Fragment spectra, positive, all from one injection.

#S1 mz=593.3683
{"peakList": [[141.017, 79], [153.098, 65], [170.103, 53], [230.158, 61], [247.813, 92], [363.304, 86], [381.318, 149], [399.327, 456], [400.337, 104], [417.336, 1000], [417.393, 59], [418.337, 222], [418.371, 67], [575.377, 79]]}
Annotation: Neutral losses: C6H8O6 to 417.336. Assigned ions: 417.336 C27H45O3+, 363.304 C27H39+. Tentative composition C33H53O9+. (p = 0.60). Observed at 3.9 min.

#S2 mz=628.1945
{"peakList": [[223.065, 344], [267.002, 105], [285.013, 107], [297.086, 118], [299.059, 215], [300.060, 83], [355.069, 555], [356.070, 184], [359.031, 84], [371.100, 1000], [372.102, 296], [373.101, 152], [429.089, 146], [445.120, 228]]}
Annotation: Likely siloxane background ion. (p = 0.95). Observed at 5.7 min.

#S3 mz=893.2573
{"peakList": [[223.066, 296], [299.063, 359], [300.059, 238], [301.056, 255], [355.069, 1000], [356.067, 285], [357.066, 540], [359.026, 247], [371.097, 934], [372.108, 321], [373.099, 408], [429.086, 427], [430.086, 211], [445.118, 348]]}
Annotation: Likely siloxane background ion. A better scan would help confirm this. (p = 0.93). Observed at 6.8 min.

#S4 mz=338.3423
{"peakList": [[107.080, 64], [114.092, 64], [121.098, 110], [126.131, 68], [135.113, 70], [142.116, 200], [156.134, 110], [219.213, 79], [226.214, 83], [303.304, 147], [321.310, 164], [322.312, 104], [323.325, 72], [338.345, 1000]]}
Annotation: Neutral losses: H2O + NH3 to 303.304. Fragments: 303.304 C22H39+, 114.092 C6H12NO+. Tentative composition C22H44NO+. Observed at 5.9 min.

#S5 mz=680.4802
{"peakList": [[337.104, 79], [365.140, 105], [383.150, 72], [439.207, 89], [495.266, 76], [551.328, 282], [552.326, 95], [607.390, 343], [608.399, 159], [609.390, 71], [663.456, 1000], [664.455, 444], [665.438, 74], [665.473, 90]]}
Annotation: Assigned ions: 663.456 C42H64O4P+, 607.390 C38H56O4P+, 551.328 C34H48O4P+. Tentatively Tris(2,4-di-tert-butylphenyl)phosphate, CC(C)(C)c1ccc(OP(=O)(Oc2ccc(C(C)(C)C)cc2C(C)(C)C)Oc2ccc(C(C)(C)C)cc2C(C)(C)C)c(C(C)(C)C)c1 (C42H63O4P, [M+NH4]+). (p = 0.61). Observed at 6.3 min.
Chance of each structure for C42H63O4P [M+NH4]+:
Tris(2,4-di-tert-butylphenyl)phosphate, CC(C)(C)c1ccc(OP(=O)(Oc2ccc(C(C)(C)C)cc2C(C)(C)C)Oc2ccc(C(C)(C)C)cc2C(C)(C)C)c(C(C)(C)C)c1, p=61%
not listed, p=39%

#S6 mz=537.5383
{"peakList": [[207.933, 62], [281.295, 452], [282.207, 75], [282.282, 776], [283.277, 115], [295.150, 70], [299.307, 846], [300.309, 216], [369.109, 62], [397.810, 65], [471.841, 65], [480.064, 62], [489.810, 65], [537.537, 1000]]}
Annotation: Ion formula C34H69N2O2+; adduct and structure open. A better scan would help confirm this. Observed at 5.9 min.

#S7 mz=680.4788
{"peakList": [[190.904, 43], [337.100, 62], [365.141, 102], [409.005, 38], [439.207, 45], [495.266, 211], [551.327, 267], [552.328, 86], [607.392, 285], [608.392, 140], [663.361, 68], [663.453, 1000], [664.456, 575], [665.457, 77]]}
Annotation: Neutral losses: NH3 to 663.453. Main product ions: 663.453 C42H64O4P+, 607.392 C38H56O4P+, 551.327 C34H48O4P+, 495.266 C30H40O4P+. Tentatively Tris(2,4-di-tert-butylphenyl)phosphate, CC(C)(C)c1ccc(OP(=O)(Oc2ccc(C(C)(C)C)cc2C(C)(C)C)Oc2ccc(C(C)(C)C)cc2C(C)(C)C)c(C(C)(C)C)c1 (C42H63O4P, [M+NH4]+). (p = 0.62). Observed at 6.3 min.
Chance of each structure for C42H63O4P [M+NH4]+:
Tris(2,4-di-tert-butylphenyl)phosphate, CC(C)(C)c1ccc(OP(=O)(Oc2ccc(C(C)(C)C)cc2C(C)(C)C)Oc2ccc(C(C)(C)C)cc2C(C)(C)C)c(C(C)(C)C)c1, p=62%
not listed, p=38%

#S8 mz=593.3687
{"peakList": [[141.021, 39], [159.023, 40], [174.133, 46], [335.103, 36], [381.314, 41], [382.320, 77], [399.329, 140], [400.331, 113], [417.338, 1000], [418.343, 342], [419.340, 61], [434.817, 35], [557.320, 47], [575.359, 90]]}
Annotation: Neutral losses: C6H8O6 to 417.338. Candidate ion formulas, none certain: C34H49N4O5+ 0.11. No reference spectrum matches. Observed at 3.9 min.

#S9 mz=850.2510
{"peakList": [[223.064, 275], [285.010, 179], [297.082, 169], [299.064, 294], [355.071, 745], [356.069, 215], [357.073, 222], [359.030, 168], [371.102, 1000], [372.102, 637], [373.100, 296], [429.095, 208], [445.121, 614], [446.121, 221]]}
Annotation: Likely siloxane background ion. A better scan would help confirm this. (p = 0.93). Observed at 6.8 min.

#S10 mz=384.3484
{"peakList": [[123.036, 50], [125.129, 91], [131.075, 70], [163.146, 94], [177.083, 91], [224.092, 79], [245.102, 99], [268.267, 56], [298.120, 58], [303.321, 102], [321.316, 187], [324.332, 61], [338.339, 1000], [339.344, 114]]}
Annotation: Fragments: 338.339 C22H44NO+, 321.316 C22H41O+. Tentative composition C23H46NO3+. (p = 0.84). Observed at 5.5 min.

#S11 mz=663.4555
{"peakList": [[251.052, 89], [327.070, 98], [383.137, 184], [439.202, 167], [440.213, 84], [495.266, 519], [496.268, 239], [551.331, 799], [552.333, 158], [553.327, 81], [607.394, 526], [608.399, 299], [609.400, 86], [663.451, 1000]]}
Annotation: Neutral losses: C4H8 to 607.394. Ion formula C42H64O4P+; adduct and structure open. A better scan would help confirm this. Observed at 6.3 min.

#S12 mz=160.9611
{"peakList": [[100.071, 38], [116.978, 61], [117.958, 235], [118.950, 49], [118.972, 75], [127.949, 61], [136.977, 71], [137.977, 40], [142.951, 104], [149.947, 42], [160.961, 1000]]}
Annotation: Neutral losses: H2O to 142.951, C2H2O to 118.950. No confident formula. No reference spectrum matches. Observed at 6.4 min.

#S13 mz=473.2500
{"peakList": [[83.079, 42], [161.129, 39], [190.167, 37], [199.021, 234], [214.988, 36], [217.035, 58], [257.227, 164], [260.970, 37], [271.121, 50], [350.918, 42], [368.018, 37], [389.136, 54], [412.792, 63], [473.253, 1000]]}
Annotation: Fragments: 257.227 C19H29+, 217.035 C8H9O7+, 199.021 C6H8NaO6+. Tentative composition C25H38NaO7+. (p = 0.83). Observed at 4.2 min.

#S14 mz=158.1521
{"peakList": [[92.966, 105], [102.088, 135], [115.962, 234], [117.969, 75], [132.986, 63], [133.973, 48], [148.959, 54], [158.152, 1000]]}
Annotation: Likely inorganic or metal-containing ion. A better scan would help confirm this. (p = 0.67). Observed at 6.2 min.

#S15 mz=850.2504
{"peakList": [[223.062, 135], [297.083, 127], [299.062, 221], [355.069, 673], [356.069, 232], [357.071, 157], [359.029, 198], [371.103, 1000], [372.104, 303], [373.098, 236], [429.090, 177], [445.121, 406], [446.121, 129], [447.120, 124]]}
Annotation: Likely siloxane background ion. (p = 0.95). Observed at 6.8 min.

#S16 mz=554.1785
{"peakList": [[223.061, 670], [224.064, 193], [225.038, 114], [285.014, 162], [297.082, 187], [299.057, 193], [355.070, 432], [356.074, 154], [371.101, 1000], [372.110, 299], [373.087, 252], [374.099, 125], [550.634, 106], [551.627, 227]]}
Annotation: Likely siloxane background ion. A better scan would help confirm this. (p = 0.93). Observed at 5.4 min.

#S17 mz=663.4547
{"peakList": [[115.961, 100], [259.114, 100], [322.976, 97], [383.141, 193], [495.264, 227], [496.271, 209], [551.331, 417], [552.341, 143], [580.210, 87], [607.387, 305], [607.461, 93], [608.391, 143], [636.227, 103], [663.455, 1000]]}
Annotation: Neutral losses: C4H8 to 607.387. Ion formula C42H64O4P+; adduct and structure open. Observed at 6.3 min.

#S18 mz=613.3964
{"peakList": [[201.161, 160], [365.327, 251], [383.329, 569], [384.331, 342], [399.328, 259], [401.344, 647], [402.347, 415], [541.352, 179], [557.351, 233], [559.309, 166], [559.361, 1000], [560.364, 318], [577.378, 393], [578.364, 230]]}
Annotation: Neutral losses: 3 H2O to 559.361. Tentative composition C33H57O10+. A better scan would help confirm this. Observed at 3.8 min.

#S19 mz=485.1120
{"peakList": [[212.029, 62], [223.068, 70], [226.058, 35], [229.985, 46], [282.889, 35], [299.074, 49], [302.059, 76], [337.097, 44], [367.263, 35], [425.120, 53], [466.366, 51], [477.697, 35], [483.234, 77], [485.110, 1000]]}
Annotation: Tentative composition C23H21F3N2NaO3S+. Another ion of the same compound would help confirm this. (p = 0.77). Observed at 5.1 min.

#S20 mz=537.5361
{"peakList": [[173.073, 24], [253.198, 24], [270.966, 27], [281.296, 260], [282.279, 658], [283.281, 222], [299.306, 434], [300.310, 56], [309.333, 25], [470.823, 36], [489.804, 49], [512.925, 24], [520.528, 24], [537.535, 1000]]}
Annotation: [M+H]+ of C34H68N2O2; a weak lead is N-[2-(hexadecanoylamino)ethyl]hexadecanamide, CCCCCCCCCCCCCCCC(=O)NCCNC(=O)CCCCCCCCCCCCCCC or something close to it. Likely class: Fatty Acyls. A better scan would help confirm this. (p = 0.63). Observed at 6.0 min.
Chance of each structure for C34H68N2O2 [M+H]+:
N-[2-(hexadecanoylamino)ethyl]hexadecanamide, CCCCCCCCCCCCCCCC(=O)NCCNC(=O)CCCCCCCCCCCCCCC, p=63%
not listed, p=37%

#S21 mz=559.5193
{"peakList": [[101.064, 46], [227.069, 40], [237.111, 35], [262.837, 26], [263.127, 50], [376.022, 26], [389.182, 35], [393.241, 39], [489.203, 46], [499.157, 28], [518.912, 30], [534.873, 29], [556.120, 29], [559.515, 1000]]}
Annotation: Ion formula C34H68N2NaO2+; adduct and structure open. Another ion of the same compound would help confirm this. Observed at 6.0 min.

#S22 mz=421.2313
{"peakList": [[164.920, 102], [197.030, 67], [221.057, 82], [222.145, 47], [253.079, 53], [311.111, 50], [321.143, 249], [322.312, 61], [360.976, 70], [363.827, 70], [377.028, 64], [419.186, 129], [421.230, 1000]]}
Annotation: Fragments: 321.143 C12H27NaO6P+, 253.079 C7H19NaO6P+. [M+Na]+ of C18H39O7P; probably Tri(butoxyethyl)phosphate, CCCCOCCOP(=O)(OCCOCCCC)OCCOCCCC or a near isomer. Observed at 4.6 min.

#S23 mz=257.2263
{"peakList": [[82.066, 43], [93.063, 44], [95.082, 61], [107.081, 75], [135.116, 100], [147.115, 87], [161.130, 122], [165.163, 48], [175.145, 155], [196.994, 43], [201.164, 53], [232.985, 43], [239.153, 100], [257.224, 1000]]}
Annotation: Neutral losses: C4H8 to 201.164. Tentative composition C19H29+. A better scan would help confirm this. Observed at 4.2 min.

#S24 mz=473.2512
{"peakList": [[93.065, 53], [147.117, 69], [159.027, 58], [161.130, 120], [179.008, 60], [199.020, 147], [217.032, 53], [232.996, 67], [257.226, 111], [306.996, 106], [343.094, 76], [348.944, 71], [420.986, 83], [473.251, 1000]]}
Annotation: Fragments: 257.226 C19H29+, 199.020 C6H8NaO6+, 159.027 C4H8NaO5+, 147.117 C11H15+. Tentative composition C25H38NaO7+. Observed at 4.2 min.

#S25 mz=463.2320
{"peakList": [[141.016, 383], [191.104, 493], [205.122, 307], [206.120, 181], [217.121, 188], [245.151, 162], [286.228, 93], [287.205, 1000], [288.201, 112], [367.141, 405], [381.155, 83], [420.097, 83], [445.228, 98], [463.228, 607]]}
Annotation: Ion formula C25H35O8+; adduct and structure open. A better scan would help confirm this. Observed at 3.8 min.

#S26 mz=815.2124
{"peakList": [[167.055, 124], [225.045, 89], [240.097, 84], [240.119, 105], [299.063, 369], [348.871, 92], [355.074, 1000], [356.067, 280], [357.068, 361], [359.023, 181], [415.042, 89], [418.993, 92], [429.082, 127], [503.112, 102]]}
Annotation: Likely siloxane background ion. A better scan would help confirm this. (p = 0.93). Observed at 6.8 min.

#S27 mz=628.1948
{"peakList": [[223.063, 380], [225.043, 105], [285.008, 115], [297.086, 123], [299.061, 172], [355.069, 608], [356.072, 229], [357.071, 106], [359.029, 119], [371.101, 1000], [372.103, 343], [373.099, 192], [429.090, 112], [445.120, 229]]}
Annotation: Likely siloxane background ion. (p = 0.95). Observed at 5.7 min.

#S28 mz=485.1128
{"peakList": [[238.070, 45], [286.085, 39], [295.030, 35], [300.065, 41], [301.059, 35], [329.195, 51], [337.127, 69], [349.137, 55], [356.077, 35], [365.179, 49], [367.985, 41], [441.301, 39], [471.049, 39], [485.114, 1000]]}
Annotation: Tentative composition C23H21F3N2NaO3S+. Another ion of the same compound would help confirm this. Observed at 5.1 min.

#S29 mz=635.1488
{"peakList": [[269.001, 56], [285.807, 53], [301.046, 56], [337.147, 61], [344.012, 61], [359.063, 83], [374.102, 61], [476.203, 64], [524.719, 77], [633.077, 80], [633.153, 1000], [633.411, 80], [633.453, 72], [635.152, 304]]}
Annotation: Tentative composition C27H30NaO16+. The selected precursor is its M+2 isotope peak. Observed at 5.8 min.

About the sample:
Source: Homo sapiens
Mass spectrometer: maXis
This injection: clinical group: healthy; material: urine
Project: DrugMetabolism
